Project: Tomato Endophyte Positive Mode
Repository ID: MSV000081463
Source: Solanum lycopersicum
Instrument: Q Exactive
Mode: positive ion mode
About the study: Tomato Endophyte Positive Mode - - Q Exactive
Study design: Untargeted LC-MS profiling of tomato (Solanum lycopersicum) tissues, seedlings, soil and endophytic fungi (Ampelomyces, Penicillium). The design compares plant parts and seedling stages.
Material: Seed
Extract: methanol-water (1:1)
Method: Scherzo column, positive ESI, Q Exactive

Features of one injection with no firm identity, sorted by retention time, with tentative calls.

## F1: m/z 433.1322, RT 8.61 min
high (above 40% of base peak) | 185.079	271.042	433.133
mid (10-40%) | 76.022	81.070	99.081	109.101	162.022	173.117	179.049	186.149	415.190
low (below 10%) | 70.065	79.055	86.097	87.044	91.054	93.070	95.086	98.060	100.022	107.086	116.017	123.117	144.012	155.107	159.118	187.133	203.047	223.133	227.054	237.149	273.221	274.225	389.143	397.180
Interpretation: Low-mass fragments fit 173.117 C9H17O3+, 109.101 C8H13+, 107.086 C8H11+, 99.081 C6H11O+, 98.060 C5H8NO+, 95.086 C7H11+, 93.070 C7H9+, 86.097 C5H12N+, 81.070 C6H9+, 79.055 C6H7+, 70.065 C4H8N+. Formula: undetermined. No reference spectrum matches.

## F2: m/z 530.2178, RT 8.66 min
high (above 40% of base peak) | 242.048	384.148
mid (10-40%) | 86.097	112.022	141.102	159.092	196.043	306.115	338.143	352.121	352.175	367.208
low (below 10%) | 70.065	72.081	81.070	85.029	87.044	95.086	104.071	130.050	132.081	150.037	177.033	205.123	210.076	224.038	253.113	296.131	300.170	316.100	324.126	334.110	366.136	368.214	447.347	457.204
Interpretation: Low-mass fragments fit 159.092 C10H11N2+, 141.102 C7H13N2O+, 104.071 C4H10NO2+, 95.086 C7H11+, 86.097 C5H12N+, 85.029 C4H5O2+, 81.070 C6H9+, 72.081 C4H10N+, 70.065 C4H8N+. Formula: undetermined. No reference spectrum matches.

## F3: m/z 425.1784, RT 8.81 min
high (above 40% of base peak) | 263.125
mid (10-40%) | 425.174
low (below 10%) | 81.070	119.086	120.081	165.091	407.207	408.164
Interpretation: C19H30NaO9+; most likely C19H30O9 as [M+Na]+. No structure assigned. (p = 0.78).
Peak assignments: 263.125 C13H20NaO4+; 425.174 precursor
